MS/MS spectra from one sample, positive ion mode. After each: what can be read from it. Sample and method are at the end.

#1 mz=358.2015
trace [0-4%]: 323.2579 / 305.2471 | minor [4-15%]: 292.9837 / 161.0958 [C11H13O+ (loss of C10H15NO3)] / 135.0794 [C9H11O+] | major [15-50%]: 341.0932 | dominant [50-100%]: 358.2001 [C21H28NO4+ precursor] / 191.1054 [C12H15O2+ (loss of C9H13NO2)]
Annotation?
Likely Bisphenol A diglycidyl ether, CC(C)(c1ccc(OCC2CO2)cc1)c1ccc(OCC2CO2)cc1 (C21H24O4, [M+NH4]+). Confidence 0.87. Retention 40 s.
Chance of each structure for C21H24O4 [M+NH4]+: Bisphenol A diglycidyl ether, CC(C)(c1ccc(OCC2CO2)cc1)c1ccc(OCC2CO2)cc1, p=0.87; something else, p=0.13

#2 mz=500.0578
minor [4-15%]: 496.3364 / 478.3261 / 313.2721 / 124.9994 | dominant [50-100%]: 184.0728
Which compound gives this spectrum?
No formula scored well. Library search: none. Retention 96 s.

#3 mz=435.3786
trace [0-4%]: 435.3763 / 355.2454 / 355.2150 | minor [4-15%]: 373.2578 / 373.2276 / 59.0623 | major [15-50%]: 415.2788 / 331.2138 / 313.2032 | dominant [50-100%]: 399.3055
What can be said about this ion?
Ion formula C23H51N2O5+; adduct and structure open. This ion alone may not settle the call. Some main peaks are unassigned, so the spectrum may be mixed. Retention 134 s.

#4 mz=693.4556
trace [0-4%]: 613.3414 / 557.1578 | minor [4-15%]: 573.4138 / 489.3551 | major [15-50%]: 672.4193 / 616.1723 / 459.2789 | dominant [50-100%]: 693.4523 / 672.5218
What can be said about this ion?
Tentative composition C34H70KO11+. This ion alone may not settle the call. Some main peaks are unassigned, so the spectrum may be mixed. Retention 134 s.

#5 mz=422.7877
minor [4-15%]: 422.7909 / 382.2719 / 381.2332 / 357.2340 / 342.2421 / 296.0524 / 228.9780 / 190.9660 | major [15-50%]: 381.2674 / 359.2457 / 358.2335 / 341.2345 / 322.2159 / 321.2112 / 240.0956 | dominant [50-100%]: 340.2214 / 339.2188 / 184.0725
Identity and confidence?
No formula scored well. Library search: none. Retention 149 s.

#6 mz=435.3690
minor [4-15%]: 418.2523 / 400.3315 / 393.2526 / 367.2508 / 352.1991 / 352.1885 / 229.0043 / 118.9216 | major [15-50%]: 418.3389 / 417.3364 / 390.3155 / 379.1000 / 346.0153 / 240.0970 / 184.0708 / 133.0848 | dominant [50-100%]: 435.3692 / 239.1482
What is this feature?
Tentative composition C24H51O6+. This scan alone may not settle the call. Retention 155 s.

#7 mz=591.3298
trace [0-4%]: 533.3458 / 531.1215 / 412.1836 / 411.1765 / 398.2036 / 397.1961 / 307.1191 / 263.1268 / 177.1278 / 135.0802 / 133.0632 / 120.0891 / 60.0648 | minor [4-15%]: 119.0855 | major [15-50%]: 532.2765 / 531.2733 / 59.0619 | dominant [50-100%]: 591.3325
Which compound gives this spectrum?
By mass alone: 135.0802 C9H11O+, 119.0855 C9H11+. No formula scored well. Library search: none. Retention 171 s.

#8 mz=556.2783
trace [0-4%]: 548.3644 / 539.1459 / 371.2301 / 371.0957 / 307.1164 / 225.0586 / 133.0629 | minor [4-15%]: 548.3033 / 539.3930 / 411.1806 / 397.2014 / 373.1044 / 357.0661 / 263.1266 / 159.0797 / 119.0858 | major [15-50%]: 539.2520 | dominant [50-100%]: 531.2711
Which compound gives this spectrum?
Losses from the precursor: NH3 to 539.2520. Tentative formulas, best first: C33H38N3O5+ (score 0.27, explains 68%); C31H39N3NaO5+ (score 0.18, explains 69%). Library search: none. Retention 180 s.

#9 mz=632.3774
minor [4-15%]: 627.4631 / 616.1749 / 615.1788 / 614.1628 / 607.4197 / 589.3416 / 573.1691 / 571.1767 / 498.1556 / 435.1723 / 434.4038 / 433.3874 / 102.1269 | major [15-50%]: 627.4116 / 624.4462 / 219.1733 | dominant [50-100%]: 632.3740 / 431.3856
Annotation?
By mass alone: 102.1269 C6H16N+. No formula scored well. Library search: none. Retention 186 s.

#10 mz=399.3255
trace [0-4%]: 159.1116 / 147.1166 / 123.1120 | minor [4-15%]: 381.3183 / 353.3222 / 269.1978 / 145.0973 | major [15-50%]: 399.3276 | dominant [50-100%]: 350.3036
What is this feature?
Tentative composition C27H43O2+. Some main peaks are unassigned, so the spectrum may be mixed. Retention 194 s.

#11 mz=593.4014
trace [0-4%]: 588.2359 / 588.2131 / 571.4092 / 522.3514 / 509.1890 / 449.2873 [C24H42NaO6+ (loss of C8H16O2)] / 421.2560 [C22H38NaO6+ (loss of C10H20O2)] / 381.2661 / 211.0917 / 189.1111 [C9H17O4+] | minor [4-15%]: 427.3046 [C24H43O6+ (loss of C8H15NaO2)] / 383.3138 / 371.2454 / 227.1273 [C12H19O4+] | major [15-50%]: 588.4423 / 553.4092 / 399.2736 [C22H39O6+ (loss of C10H19NaO2)] | dominant [50-100%]: 593.4000 [C32H58NaO8+ precursor]
What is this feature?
Ion formula C32H58NaO8+; adduct and structure open. Class: Glycerolipids. This ion alone may not settle the call. Confidence 0.97. Retention 211 s.

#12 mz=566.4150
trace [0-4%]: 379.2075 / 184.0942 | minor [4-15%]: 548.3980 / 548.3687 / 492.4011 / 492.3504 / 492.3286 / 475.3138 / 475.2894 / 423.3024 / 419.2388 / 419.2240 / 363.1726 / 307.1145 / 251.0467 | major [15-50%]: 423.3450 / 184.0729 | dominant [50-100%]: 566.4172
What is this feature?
Tentative composition C29H61NO7P+. This scan alone may not settle the call. Retention 221 s.

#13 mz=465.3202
trace [0-4%]: 460.2955 / 377.2652 [C21H38NaO4+ (loss of C4H8O2)] / 349.2347 / 321.2014 [C17H30NaO4+ (loss of C8H16O2)] / 293.1720 [C15H26NaO4+ (loss of C10H20O2)] / 284.3004 | minor [4-15%]: 326.3419 | major [15-50%]: 460.3611 / 355.2831 [C21H39O4+ (loss of C4H7NaO2)] / 327.2534 [C19H35O4+ (loss of C6H11NaO2)] / 299.2218 [C17H31O4+ (loss of C8H15NaO2)] / 271.1903 [C15H27O4+ (loss of C10H19NaO2)] | dominant [50-100%]: 465.3184 [C25H46NaO6+ precursor]
Annotation?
Tentative composition C25H46NaO6+. Retention 265 s.

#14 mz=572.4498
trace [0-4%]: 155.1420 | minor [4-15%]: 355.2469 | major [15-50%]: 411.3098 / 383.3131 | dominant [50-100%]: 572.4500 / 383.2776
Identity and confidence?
Tentative formulas, best first: C32H62NO7+ (score 0.47, explains 100%). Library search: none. Retention 295 s.

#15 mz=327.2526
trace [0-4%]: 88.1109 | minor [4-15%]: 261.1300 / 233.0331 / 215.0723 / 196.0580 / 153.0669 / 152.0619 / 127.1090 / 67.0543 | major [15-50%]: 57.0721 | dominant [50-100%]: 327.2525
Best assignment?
Tentative composition C19H35O4+. May be an in-source fragment. Retention 312 s.

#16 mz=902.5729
minor [4-15%]: 885.5503 [C47H82O13P+ (loss of NH3)] / 882.5925 / 339.2893 [C21H39O3+] | major [15-50%]: 902.5761 [C47H85NO13P+ precursor] | dominant [50-100%]: 625.5204
Which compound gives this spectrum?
Tentative composition C47H85NO13P+. Confidence 0.82. Retention 319 s.

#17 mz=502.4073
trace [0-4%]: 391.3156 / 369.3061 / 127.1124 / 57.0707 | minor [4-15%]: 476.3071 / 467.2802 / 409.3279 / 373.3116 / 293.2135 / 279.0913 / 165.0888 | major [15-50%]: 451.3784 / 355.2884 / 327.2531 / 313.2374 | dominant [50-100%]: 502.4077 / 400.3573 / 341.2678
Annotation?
Tentative formulas, best first: C28H56NO6+ (score 0.19, explains 53%). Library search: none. Retention 336 s.

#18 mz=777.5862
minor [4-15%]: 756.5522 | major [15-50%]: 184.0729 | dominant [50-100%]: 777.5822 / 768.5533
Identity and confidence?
Tentative composition C42H83NO9P+. The selected precursor is its M+1 isotope peak. Retention 359 s.

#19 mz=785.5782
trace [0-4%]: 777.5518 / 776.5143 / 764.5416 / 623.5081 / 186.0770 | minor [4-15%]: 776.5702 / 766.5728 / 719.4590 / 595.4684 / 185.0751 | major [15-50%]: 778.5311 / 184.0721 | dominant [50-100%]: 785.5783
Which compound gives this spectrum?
Tentative composition C43H82N2O8P+. Retention 367 s.

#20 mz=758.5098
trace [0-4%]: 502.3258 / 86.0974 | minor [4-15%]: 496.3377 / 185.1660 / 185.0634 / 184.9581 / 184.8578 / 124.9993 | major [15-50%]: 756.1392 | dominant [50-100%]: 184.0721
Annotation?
Tentative composition C39H78KNO8P+. This ion alone may not settle the call. Confidence 0.52. Retention 376 s.

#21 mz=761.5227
trace [0-4%]: 497.3394 / 86.0973 | minor [4-15%]: 734.5660 / 184.9584 / 184.8618 / 124.9993 [C2H6O4P+] | major [15-50%]: 759.1469 / 185.0741 | dominant [50-100%]: 184.0720 [C5H15NO4P+]
Which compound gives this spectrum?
Probably SM 38:8;O3, C43H73N2O7P, as [M+H]+. Confidence 0.75. Retention 407 s.

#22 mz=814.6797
minor [4-15%]: 187.0804 | major [15-50%]: 186.0773 / 185.0758 | dominant [50-100%]: 184.0728 [C5H15NO4P+]
Annotation?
Probably SM 41:3;O2, C46H89N2O6P, as [M+NH4]+. Confidence 0.81. Retention 416 s.

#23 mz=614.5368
trace [0-4%]: 314.2744 / 313.2686 / 127.1118 | minor [4-15%]: 584.5856 / 439.3789 [C27H51O4+ (loss of C9H21NO2)] / 341.2699 | major [15-50%]: 602.5831 / 579.5208 / 425.3621 [C26H49O4+ (loss of C10H23NO2)] / 355.2835 [C21H39O4+] / 327.2508 [C19H35O4+] / 264.2656 | dominant [50-100%]: 614.5305 [C36H72NO6+ precursor] / 453.3919 [C28H53O4+ (loss of C8H19NO2)]
Which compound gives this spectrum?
Tentative composition C36H72NO6+. Confidence 0.80. Retention 486 s.

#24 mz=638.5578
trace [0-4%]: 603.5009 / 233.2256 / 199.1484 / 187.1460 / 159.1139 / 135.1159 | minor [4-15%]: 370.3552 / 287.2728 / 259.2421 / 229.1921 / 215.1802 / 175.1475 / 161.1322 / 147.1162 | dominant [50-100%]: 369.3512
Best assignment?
By mass alone: 161.1322 C12H17+, 147.1162 C11H15+. No formula scored well. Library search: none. Retention 558 s.

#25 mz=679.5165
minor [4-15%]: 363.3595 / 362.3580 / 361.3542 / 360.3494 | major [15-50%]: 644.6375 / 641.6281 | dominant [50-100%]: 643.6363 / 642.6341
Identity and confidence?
Likely inorganic or metal-containing ion. Confidence 0.65. Retention 558 s.

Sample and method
Sample origin: Mus musculus
Run details: treatment: maternal Western diet plus BPA; time: 10 months; material: plasma
Dataset: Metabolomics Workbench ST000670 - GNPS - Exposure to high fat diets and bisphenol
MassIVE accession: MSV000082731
